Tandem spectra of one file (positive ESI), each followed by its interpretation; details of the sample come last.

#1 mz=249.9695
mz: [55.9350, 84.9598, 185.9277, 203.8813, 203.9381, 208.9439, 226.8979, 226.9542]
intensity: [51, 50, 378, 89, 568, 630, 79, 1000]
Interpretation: Likely inorganic or metal-containing ion. RT 5.8 min.

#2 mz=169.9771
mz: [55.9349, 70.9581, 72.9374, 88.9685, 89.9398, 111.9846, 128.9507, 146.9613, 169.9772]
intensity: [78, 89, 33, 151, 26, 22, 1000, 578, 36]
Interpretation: Likely inorganic or metal-containing ion. RT 5.8 min.

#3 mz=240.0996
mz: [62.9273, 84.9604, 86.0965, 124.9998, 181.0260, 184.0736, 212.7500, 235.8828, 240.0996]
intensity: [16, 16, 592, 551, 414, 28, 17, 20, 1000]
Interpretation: [M]+ of C8H19NO5P; a weak lead is C[N+](C)(C)CCOP(=O)(O)OCCC=O or something close to it. Class: Organic phosphoric acids and derivatives. RT 5.8 min.
Possible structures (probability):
  Glycero-3-phosphocholine, C[N+](C)(C)CCOP(=O)([O-])OCC(O)CO as [M+H-H2O]+ 30%
  C[N+](C)(C)CCOP(=O)(O)OCCC=O as [M]+ 21%
  C[N+](C)(C)CCOP(=O)([O-])OCC1CO1 as [M+H]+ 6%
  2-oxopropyl 2-(trimethylazaniumyl)ethyl phosphate, CC(=O)COP(=O)([O-])OCC[N+](C)(C)C as [M]+ 6%
  none of these 37%
Fragment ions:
  86.0965: C5H12N+
  124.9998: C2H6O4P+
  181.0260: C5H10O5P+
  184.0736: C5H15NO4P+
  240.0996: C8H19NO5P+ (precursor)

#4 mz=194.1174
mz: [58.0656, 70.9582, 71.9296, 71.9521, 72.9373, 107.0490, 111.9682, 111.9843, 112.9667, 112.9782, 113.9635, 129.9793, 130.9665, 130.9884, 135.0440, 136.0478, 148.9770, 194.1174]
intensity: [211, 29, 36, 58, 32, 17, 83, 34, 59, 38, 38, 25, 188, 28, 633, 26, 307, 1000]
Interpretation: Tentatively (4-carboxyphenyl)methyl-trimethylazanium, C[N+](C)(C)Cc1ccc(C(=O)O)cc1 (C11H16NO2, [M]+). RT 5.9 min.
Possible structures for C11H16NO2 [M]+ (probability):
  (4-carboxyphenyl)methyl-trimethylazanium, C[N+](C)(C)Cc1ccc(C(=O)O)cc1 52%
  none of these 48%
Fragment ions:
  58.0656: C3H8N+
  135.0440: C8H7O2+
  194.1174: C11H16NO2+ (precursor)

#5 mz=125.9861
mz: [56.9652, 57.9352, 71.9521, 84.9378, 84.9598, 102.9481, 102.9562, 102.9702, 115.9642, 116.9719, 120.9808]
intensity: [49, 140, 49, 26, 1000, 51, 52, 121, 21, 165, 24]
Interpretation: Likely inorganic or metal-containing ion. RT 5.9 min.

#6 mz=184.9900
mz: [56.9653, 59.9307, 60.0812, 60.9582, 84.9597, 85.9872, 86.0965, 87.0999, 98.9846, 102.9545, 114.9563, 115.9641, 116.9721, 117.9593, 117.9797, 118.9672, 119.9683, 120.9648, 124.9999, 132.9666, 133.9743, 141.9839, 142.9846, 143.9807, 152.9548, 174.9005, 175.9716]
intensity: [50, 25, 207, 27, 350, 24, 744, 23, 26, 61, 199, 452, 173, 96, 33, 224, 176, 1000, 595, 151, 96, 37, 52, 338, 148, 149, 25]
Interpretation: Likely inorganic or metal-containing ion. RT 6.0 min.

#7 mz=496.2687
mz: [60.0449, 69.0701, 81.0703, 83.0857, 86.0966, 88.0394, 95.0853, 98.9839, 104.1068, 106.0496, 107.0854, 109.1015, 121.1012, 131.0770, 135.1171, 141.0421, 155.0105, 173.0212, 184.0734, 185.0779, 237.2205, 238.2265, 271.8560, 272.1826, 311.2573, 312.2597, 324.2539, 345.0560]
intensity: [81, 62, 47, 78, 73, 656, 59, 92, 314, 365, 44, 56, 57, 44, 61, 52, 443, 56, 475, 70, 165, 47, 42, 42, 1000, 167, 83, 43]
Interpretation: A weak lead: LPS 16:1, C22H42NO9P, [M+H]+. RT 6.0 min.
Fragment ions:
  60.0449: C2H6NO+
  69.0701: C5H9+
  81.0703: C6H9+
  83.0857: C6H11+
  86.0966: C5H12N+
  88.0394: C3H6NO2+
  95.0853: C7H11+
  98.9839: H4O4P+
  104.1068: C5H14NO+
  106.0496: C3H8NO3+
  107.0854: C8H11+
  109.1015: C8H13+
  121.1012: C9H13+
  135.1171: C10H15+
  155.0105: C3H8O5P+
  173.0212: C3H10O6P+
  184.0734: C5H15NO4P+
  237.2205: C16H29O+
  311.2573: C19H35O3+
  324.2539: C19H34NO3+

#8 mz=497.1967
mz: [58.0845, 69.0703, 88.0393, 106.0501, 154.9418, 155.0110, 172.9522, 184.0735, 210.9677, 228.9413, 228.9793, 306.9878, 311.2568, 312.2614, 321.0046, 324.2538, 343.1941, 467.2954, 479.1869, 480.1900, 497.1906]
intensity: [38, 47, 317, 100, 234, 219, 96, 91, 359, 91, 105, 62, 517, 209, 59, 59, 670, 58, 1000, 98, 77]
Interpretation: Neutral losses: H2O to 479.1869. By mass alone: 106.0501 C3H8NO3+, 88.0393 C3H6NO2+. Candidate ion formulas, none certain: C25H35Cl2N2O4+ (score 0.14, explains 76%). RT 6.0 min.

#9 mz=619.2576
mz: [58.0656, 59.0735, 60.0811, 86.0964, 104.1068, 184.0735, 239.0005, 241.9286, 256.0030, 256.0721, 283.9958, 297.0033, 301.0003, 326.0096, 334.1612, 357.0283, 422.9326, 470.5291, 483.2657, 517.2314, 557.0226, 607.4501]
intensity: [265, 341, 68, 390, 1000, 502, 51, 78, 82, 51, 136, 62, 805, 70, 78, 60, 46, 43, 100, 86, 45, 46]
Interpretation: By mass alone: 104.1068 C5H14NO+, 86.0964 C5H12N+, 60.0811 C3H10N+, 58.0656 C3H8N+. Possible markers: 104.1068 (choline). RT 6.0 min.

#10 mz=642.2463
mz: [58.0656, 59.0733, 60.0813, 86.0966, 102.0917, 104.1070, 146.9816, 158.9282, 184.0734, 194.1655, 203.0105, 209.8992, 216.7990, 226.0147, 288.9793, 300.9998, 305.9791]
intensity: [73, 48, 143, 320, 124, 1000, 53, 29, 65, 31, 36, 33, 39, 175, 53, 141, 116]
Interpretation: By mass alone: 104.1070 C5H14NO+, 102.0917 C5H12NO+, 86.0966 C5H12N+, 60.0813 C3H10N+, 58.0656 C3H8N+. Possible markers: 104.1070 (choline). RT 6.0 min.

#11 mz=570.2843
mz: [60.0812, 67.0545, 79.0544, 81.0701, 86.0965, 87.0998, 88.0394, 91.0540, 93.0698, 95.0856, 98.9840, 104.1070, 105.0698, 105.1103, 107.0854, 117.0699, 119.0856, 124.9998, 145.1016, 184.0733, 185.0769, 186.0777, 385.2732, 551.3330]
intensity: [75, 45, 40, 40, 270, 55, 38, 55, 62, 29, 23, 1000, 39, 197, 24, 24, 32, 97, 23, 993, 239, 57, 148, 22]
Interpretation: A weak lead: LPS 22:6, C28H44NO9P, [M+H]+. A better scan would help confirm this. RT 6.1 min.
Fragment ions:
  60.0812: C3H10N+
  67.0545: C5H7+
  86.0965: C5H12N+
  91.0540: C7H7+
  93.0698: C7H9+
  104.1070: C5H14NO+
  124.9998: C2H6O4P+
  184.0733: C5H15NO4P+

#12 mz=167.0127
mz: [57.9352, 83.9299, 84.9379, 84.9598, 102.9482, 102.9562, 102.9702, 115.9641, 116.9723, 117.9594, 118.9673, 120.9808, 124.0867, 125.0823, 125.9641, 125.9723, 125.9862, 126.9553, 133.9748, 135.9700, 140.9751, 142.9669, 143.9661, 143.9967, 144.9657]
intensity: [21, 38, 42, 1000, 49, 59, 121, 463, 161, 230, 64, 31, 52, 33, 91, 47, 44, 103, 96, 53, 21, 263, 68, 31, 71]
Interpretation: Likely inorganic or metal-containing ion. RT 6.1 min.

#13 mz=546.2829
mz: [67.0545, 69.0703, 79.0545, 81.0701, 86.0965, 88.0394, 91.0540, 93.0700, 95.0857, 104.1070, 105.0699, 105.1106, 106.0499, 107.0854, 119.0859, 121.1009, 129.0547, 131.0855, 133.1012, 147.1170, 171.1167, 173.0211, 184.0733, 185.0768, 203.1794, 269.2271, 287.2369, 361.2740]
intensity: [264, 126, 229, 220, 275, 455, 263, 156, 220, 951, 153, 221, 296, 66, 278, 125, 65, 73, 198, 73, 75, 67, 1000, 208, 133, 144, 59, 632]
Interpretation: Ion formula probably C24H46NNaO9P+. This ion alone may not settle the call. RT 6.1 min.
Fragment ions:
  67.0545: C5H7+
  69.0703: C5H9+
  79.0545: C6H7+
  81.0701: C6H9+
  86.0965: C5H12N+
  88.0394: C3H6NO2+
  91.0540: C7H7+
  93.0700: C7H9+
  95.0857: C7H11+
  104.1070: C5H14NO+
  105.0699: C8H9+
  106.0499: C3H8NO3+
  107.0854: C8H11+
  119.0859: C9H11+
  121.1009: C9H13+
  129.0547: C6H9O3+
  131.0855: C10H11+
  133.1012: C10H13+
  147.1170: C11H15+
  171.1167: C13H15+
  203.1794: C15H23+
  269.2271: C20H29+
  287.2369: C20H31O+
  361.2740: C23H37O3+

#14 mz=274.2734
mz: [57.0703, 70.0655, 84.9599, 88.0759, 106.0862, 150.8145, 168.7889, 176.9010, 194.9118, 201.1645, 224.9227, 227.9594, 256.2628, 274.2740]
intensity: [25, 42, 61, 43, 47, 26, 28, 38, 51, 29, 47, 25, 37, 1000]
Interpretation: Ion C16H36NO2+, likely [M+H]+ of C16H35NO2; structure open. RT 6.1 min.

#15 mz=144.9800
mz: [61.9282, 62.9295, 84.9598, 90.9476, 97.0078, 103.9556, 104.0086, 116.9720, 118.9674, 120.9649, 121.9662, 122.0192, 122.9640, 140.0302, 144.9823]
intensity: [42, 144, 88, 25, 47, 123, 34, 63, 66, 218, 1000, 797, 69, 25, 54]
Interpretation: Likely inorganic or metal-containing ion. RT 6.1 min.

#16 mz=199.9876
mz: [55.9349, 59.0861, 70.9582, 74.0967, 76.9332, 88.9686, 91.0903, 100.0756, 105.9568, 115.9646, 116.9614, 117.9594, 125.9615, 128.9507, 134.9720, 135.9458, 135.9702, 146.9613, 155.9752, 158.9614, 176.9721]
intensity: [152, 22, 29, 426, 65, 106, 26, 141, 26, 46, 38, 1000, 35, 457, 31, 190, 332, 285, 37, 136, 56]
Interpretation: Likely inorganic or metal-containing ion. RT 6.1 min.

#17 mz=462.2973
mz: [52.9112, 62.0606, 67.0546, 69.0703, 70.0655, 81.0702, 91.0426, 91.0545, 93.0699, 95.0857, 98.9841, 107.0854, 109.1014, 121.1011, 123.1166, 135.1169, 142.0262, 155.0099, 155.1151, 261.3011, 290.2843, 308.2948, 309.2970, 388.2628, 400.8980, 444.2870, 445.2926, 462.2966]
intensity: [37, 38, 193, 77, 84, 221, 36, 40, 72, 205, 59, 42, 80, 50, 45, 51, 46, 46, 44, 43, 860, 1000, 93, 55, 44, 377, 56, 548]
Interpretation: Probably LPE O-18:3, C23H44NO6P, as [M+H]+. RT 6.2 min.
Fragment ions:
  67.0546: C5H7+
  69.0703: C5H9+
  70.0655: C4H8N+
  81.0702: C6H9+
  91.0545: C7H7+
  93.0699: C7H9+
  95.0857: C7H11+
  98.9841: H4O4P+
  107.0854: C8H11+
  109.1014: C8H13+
  121.1011: C9H13+
  123.1166: C9H15+
  135.1169: C10H15+
  142.0262: C2H9NO4P+
  155.0099: C3H8O5P+
  290.2843: C20H36N+
  308.2948: C20H38NO+
  388.2628: C20H39NO4P+
  444.2870: C23H43NO5P+
  462.2966: C23H45NO6P+ (precursor)

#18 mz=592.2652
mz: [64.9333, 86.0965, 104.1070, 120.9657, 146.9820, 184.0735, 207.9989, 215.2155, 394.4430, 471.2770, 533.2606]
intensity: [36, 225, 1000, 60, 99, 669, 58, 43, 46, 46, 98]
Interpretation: A weak lead: LPS 22:6, C28H44NO9P, [M+Na]+. This ion alone may not settle the call. RT 6.2 min.
Fragment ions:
  86.0965: C5H12N+
  104.1070: C5H14NO+
  146.9820: C2H5NaO4P+
  207.9989: C3H8NNaO6P+

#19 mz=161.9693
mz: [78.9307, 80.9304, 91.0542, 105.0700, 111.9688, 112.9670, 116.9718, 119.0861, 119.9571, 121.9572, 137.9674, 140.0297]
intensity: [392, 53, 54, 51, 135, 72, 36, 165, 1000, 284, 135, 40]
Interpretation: Likely inorganic or metal-containing ion. RT 6.2 min.

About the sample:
Organism or sample type: Mus musculus
Instrument: Q Exactive
Study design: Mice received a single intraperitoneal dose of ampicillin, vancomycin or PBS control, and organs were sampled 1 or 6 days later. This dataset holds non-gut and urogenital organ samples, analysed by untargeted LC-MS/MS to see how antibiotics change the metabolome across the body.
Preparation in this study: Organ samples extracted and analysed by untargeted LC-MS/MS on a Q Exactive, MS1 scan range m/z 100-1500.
Material: lung
Sex: female
Title: ABX 3D Mouse Plates 22-28
